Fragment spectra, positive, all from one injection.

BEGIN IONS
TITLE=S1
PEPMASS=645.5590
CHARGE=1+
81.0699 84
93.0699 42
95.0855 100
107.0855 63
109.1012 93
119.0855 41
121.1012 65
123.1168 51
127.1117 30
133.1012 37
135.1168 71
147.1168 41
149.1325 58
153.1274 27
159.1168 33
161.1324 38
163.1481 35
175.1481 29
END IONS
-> Tentative formulas, best first: C45H73O2+, score 0.86. If C45H73O2+: fragments: 175.1481 C13H19+, 163.1481 C12H19+, 161.1324 C12H17+, 159.1168 C12H15+, 153.1274 C10H17O+, 149.1325 C11H17+, 127.1117 C8H15O+, 119.0855 C9H11+, 109.1012 C8H13+, 107.0855 C8H11+, 95.0855 C7H11+, 93.0699 C7H9+, 81.0699 C6H9+. RT = 318 s

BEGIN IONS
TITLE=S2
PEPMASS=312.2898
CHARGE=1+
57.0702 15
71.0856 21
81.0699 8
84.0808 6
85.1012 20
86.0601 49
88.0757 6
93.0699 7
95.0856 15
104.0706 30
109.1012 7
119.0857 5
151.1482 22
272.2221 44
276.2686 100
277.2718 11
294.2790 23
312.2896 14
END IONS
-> Ion C19H38NO2+, likely [M+H]+ of C19H37NO2; structure open. (p = 0.84). RT = 319 s.
Annotated peaks: 312.2896 = precursor; 294.2790 = C19H36NO+ (H2O lost); 276.2686 = C19H34N+ (2 H2O lost); 151.1482 = C11H19+ (C8H19NO2 lost); 119.0857 = C9H11+ (C10H27NO2 lost); 109.1012 = C8H13+; 104.0706 = C4H10NO2+; 95.0856 = C7H11+; 93.0699 = C7H9+; 88.0757 = C4H10NO+; 86.0601 = C4H8NO+; 85.1012 = C6H13+; 84.0808 = C5H10N+; 81.0699 = C6H9+; 71.0856 = C5H11+; 57.0702 = C4H9+

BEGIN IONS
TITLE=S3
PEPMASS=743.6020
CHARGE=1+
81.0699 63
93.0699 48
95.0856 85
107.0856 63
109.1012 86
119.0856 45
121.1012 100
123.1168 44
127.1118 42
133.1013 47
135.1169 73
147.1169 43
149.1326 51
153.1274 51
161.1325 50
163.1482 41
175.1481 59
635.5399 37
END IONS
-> Tentative formulas, best first: C43H83O9+, score 0.59. The first would be C43H82O9 as [M+H]+. If C43H83O9+: assigned ions: 175.1481 C13H19+, 163.1482 C12H19+, 161.1325 C12H17+, 153.1274 C10H17O+, 149.1326 C11H17+, 127.1118 C8H15O+, 119.0856 C9H11+, 109.1012 C8H13+, 107.0856 C8H11+, 95.0856 C7H11+, 93.0699 C7H9+, 81.0699 C6H9+. RT = 319 s

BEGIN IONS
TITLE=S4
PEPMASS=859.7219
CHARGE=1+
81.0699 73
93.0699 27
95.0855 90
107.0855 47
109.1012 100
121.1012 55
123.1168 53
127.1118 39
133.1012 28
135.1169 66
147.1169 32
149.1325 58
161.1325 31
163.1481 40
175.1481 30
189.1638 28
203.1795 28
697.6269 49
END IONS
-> Fragments with one fitting formula: 163.1481 C12H19+, 161.1325 C12H17+, 149.1325 C11H17+, 127.1118 C8H15O+, 109.1012 C8H13+, 107.0855 C8H11+, 95.0855 C7H11+, 93.0699 C7H9+, 81.0699 C6H9+. RT = 320 s

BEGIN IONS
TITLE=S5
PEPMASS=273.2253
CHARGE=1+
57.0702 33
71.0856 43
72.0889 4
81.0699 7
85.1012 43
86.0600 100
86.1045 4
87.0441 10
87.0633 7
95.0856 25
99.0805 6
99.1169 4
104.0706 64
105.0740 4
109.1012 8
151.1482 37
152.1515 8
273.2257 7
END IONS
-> Best ion formula, uncertain: C15H30NO3+. What was isolated is the M+1 isotope of that ion. (p = 0.68). RT = 320 s

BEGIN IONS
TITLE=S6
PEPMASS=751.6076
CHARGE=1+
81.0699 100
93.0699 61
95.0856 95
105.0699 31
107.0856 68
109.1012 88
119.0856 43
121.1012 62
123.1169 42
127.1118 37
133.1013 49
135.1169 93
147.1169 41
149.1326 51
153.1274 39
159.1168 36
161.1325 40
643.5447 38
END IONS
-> Tentative formulas, best first: C45H83O8+, score 0.86. The first would be C45H82O8 as [M+H]+. If C45H83O8+: fragment formulas: 161.1325 C12H17+, 159.1168 C12H15+, 153.1274 C10H17O+, 149.1326 C11H17+, 127.1118 C8H15O+, 119.0856 C9H11+, 109.1012 C8H13+, 107.0856 C8H11+, 105.0699 C8H9+, 95.0856 C7H11+, 93.0699 C7H9+, 81.0699 C6H9+. RT = 321 s

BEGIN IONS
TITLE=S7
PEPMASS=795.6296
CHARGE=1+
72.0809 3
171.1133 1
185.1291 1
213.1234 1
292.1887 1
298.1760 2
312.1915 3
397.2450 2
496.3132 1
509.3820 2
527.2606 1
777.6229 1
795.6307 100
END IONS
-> Fragments with one fitting formula: 171.1133 C8H15N2O2+, 72.0809 C4H10N+. RT = 321 s

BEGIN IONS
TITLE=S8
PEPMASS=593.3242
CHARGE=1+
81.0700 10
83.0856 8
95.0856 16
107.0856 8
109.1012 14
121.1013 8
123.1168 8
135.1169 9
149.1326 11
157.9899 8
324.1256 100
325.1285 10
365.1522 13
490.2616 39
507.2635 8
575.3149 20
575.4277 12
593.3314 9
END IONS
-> Precursor loses H2O to 575.3149. Fragments with one fitting formula: 149.1326 C11H17+, 109.1012 C8H13+, 107.0856 C8H11+, 95.0856 C7H11+, 83.0856 C6H11+, 81.0700 C6H9+. RT = 323 s

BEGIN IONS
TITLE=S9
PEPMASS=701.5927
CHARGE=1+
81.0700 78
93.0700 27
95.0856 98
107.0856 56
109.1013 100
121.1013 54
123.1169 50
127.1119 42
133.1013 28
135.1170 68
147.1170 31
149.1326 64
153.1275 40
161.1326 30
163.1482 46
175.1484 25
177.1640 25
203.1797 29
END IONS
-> Tentative formulas, best first: C41H81O8+, score 0.89. The first would be C41H80O8 as [M+H]+. If C41H81O8+: main product ions: 203.1797 C15H23+, 177.1640 C13H21+, 175.1484 C13H19+, 163.1482 C12H19+, 161.1326 C12H17+, 153.1275 C10H17O+, 149.1326 C11H17+, 127.1119 C8H15O+, 109.1013 C8H13+, 107.0856 C8H11+, 95.0856 C7H11+, 93.0700 C7H9+, 81.0700 C6H9+. RT = 323 s

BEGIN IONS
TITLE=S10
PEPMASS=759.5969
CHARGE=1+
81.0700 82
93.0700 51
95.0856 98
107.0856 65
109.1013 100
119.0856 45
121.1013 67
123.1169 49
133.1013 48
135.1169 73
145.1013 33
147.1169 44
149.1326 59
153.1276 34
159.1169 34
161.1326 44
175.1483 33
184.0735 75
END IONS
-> Tentative formulas, best first: C43H83O10+, score 0.56. The first would be C43H82O10 as [M+H]+. If C43H83O10+: fragment formulas: 175.1483 C13H19+, 161.1326 C12H17+, 159.1169 C12H15+, 153.1276 C10H17O+, 149.1326 C11H17+, 145.1013 C11H13+, 119.0856 C9H11+, 109.1013 C8H13+, 107.0856 C8H11+, 95.0856 C7H11+, 93.0700 C7H9+, 81.0700 C6H9+. RT = 323 s

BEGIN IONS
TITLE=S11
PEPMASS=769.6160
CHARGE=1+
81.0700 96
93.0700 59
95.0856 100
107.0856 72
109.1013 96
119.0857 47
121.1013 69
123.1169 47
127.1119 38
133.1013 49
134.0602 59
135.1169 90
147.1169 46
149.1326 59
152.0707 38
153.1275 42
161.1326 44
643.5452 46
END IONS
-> Fragments with one fitting formula: 161.1326 C12H17+, 153.1275 C10H17O+, 152.0707 C8H10NO2+, 149.1326 C11H17+, 127.1119 C8H15O+, 119.0857 C9H11+, 109.1013 C8H13+, 107.0856 C8H11+, 95.0856 C7H11+, 93.0700 C7H9+, 81.0700 C6H9+. RT = 324 s

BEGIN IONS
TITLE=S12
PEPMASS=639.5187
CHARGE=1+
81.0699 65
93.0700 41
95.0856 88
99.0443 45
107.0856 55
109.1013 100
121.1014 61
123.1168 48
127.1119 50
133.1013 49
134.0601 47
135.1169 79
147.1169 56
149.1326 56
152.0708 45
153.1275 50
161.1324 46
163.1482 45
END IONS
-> Fragments with one fitting formula: 163.1482 C12H19+, 161.1324 C12H17+, 153.1275 C10H17O+, 152.0708 C8H10NO2+, 149.1326 C11H17+, 127.1119 C8H15O+, 109.1013 C8H13+, 107.0856 C8H11+, 99.0443 C5H7O2+, 95.0856 C7H11+, 93.0700 C7H9+, 81.0699 C6H9+. RT = 326 s

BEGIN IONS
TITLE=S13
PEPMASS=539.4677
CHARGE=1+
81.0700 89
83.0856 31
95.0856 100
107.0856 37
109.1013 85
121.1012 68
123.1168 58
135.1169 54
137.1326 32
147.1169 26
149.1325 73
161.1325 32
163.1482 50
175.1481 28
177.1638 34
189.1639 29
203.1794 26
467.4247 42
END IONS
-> Tentative formulas, best first: C33H63O5+, score 0.89. The first would be C33H62O5 as [M+H]+. If C33H63O5+: main product ions: 467.4247 C33H55O+, 203.1794 C15H23+, 189.1639 C14H21+, 177.1638 C13H21+, 175.1481 C13H19+, 163.1482 C12H19+, 161.1325 C12H17+, 149.1325 C11H17+, 137.1326 C10H17+, 109.1013 C8H13+, 107.0856 C8H11+, 95.0856 C7H11+, 83.0856 C6H11+, 81.0700 C6H9+. RT = 328 s

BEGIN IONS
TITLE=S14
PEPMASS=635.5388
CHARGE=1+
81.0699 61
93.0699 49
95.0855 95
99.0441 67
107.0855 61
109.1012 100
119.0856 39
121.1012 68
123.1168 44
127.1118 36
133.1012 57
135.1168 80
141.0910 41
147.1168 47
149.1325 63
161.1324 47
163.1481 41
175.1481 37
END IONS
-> Tentative formulas, best first: C43H71O3+, score 0.79. The first would be C43H70O3 as [M+H]+. If C43H71O3+: fragment formulas: 175.1481 C13H19+, 163.1481 C12H19+, 161.1324 C12H17+, 149.1325 C11H17+, 141.0910 C8H13O2+, 127.1118 C8H15O+, 119.0856 C9H11+, 109.1012 C8H13+, 107.0855 C8H11+, 99.0441 C5H7O2+, 95.0855 C7H11+, 93.0699 C7H9+, 81.0699 C6H9+. RT = 329 s

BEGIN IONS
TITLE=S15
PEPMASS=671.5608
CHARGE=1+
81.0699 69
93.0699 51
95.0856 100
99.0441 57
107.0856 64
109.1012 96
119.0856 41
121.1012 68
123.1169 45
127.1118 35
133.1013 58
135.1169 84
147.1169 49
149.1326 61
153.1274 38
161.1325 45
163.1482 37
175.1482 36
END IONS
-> Tentative formulas, best first: C43H75O5+, score 0.86. The first would be C43H74O5 as [M+H]+. If C43H75O5+: main product ions: 175.1482 C13H19+, 163.1482 C12H19+, 161.1325 C12H17+, 153.1274 C10H17O+, 149.1326 C11H17+, 127.1118 C8H15O+, 119.0856 C9H11+, 109.1012 C8H13+, 107.0856 C8H11+, 99.0441 C5H7O2+, 95.0856 C7H11+, 93.0699 C7H9+, 81.0699 C6H9+. RT = 330 s

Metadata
Species: Alternaria
Mass spectrometer: Q Exactive
Preparation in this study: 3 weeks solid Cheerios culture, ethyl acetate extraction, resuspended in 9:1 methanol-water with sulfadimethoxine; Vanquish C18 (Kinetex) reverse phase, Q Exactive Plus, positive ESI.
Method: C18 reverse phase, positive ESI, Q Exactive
Material: fungal culture extract
Extract: ethyl acetate
Time: 3 weeks
Dataset: Chemical and Genetic Fungal Diversity
Tags: LCMS, ALTERNARIA
